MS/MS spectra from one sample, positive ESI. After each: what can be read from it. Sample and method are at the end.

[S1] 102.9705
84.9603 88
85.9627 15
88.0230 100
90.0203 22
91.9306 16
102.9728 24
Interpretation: Likely inorganic or metal-containing ion. A better scan would help confirm this. (p = 0.78). Elutes at 6.4 min.

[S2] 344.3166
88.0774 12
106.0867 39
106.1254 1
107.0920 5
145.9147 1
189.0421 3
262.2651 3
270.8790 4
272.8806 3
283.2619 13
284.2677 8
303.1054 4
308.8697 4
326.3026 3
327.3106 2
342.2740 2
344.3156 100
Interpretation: [M+H]+ of C20H41NO3; probably N,N-bis(2-hydroxyethyl)hexadecanamide, CCCCCCCCCCCCCCCC(=O)N(CCO)CCO or a near isomer. Likely class: Fatty Acyls. (p = 0.76). Elutes at 6.6 min.
Peaks: 88.0774 = C4H10NO+; 106.0867 = C4H12NO2+; 283.2619 = C18H35O2+ loss of C2H7NO; 326.3026 = C20H40NO2+ loss of H2O; 344.3156 = C20H42NO3+ (precursor)
Candidates for C20H41NO3 [M+H]+, with the chance of each: N,N-bis(2-hydroxyethyl)hexadecanamide, CCCCCCCCCCCCCCCC(=O)N(CCO)CCO, p=0.76; other, p=0.24

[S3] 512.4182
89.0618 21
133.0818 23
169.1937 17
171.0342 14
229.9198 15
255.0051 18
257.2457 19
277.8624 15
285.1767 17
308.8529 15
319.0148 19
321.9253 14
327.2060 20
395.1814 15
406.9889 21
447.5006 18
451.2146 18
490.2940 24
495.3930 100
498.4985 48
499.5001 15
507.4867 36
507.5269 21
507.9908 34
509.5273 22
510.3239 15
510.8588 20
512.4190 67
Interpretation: The ion is C26H58NO8+. A better scan would help confirm this. Some main peaks are unassigned, so the spectrum may be mixed. Elutes at 6.7 min.

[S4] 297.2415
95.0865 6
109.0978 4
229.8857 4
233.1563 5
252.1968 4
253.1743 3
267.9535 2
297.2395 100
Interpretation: Tentative composition C18H33O3+. A better scan would help confirm this. Elutes at 6.7 min.

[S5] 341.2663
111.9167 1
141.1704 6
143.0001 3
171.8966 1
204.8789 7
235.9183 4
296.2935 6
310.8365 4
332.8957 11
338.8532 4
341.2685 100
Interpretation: The ion is C18H38NaO4+. This ion alone may not settle the call. Elutes at 6.7 min.

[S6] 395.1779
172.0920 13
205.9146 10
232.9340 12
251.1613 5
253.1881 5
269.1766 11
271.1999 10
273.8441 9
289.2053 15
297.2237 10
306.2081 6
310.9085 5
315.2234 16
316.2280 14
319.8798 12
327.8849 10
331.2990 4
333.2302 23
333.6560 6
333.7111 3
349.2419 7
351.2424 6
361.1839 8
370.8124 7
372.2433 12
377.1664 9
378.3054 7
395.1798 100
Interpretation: Tentative composition C23H27N2O2S+. This ion alone may not settle the call. Elutes at 6.7 min.

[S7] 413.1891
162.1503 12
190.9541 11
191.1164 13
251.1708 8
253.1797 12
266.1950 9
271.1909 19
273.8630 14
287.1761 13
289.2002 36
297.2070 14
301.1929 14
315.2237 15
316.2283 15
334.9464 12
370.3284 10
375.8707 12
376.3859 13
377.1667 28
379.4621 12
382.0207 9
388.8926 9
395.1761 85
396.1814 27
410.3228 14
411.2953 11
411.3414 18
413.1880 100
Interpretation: Tentative composition C23H29N2O3S+. A better scan would help confirm this. Elutes at 6.7 min.

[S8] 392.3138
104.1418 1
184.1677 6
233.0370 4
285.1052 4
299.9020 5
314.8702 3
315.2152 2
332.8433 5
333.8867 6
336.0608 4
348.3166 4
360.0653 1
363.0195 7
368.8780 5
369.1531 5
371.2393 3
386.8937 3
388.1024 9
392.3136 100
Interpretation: The ion is C22H43NNaO3+. This ion alone may not settle the call. Elutes at 6.8 min.

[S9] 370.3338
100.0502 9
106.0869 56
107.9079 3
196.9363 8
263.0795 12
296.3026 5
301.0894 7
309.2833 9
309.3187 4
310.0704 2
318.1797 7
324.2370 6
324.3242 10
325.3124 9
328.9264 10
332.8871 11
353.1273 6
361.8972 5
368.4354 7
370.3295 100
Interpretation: The ion is C22H44NO3+. A better scan would help confirm this. (p = 0.92). Elutes at 6.8 min.
Peaks: 106.0869 = C4H12NO2+; 309.3187 = C21H41O+ loss of CH3NO2; 324.3242 = C21H42NO+ loss of CH2O2; 325.3124 = C21H41O2+ loss of CH3NO; 370.3295 = C22H44NO3+ (precursor)

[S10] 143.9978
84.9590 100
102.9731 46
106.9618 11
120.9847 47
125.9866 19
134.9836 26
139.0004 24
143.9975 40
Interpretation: Likely inorganic or metal-containing ion. (p = 0.80). Elutes at 6.8 min.

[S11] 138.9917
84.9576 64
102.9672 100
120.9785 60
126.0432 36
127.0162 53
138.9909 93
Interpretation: Likely inorganic or metal-containing ion. (p = 0.80). Elutes at 6.8 min.

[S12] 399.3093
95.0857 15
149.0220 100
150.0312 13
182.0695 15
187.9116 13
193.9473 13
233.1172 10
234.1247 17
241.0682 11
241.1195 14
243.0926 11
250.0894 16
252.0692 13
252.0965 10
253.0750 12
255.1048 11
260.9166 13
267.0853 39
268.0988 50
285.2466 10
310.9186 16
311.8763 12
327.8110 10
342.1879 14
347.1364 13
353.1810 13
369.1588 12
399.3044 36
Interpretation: Tentative composition C21H44NaO5+. This ion alone may not settle the call. Elutes at 7.1 min.

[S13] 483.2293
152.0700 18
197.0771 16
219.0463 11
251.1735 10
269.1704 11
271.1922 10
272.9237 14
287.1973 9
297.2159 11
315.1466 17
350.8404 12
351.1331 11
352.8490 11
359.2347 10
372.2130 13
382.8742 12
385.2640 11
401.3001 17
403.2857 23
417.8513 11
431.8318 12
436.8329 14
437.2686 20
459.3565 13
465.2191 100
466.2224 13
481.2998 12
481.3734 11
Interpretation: Mass differences fit H2O to 465.2191. Ranked ion formulas (unconfirmed): C18H35N4O11+ (41% of fragment height). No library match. Elutes at 7.1 min.

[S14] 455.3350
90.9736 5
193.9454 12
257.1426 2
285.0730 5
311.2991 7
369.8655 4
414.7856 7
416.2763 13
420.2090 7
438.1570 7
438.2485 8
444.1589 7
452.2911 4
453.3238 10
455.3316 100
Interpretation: Tentative composition C24H48NaO6+. This ion alone may not settle the call. Elutes at 7.4 min.

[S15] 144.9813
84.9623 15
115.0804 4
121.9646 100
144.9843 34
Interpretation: Likely inorganic or metal-containing ion. A better scan would help confirm this. (p = 0.77). Elutes at 8.1 min.

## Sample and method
Species: Homo sapiens
Mass spectrometer: maXis
Preparation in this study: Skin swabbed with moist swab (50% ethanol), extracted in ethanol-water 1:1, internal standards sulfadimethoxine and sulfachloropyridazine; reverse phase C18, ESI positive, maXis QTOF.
Sample metadata: clinical group: healthy; material: facial skin swab; method: C18 reverse phase, ESI positive, maXis; extract: ethanol-water 1:1
Dataset: Shiseido skin samples
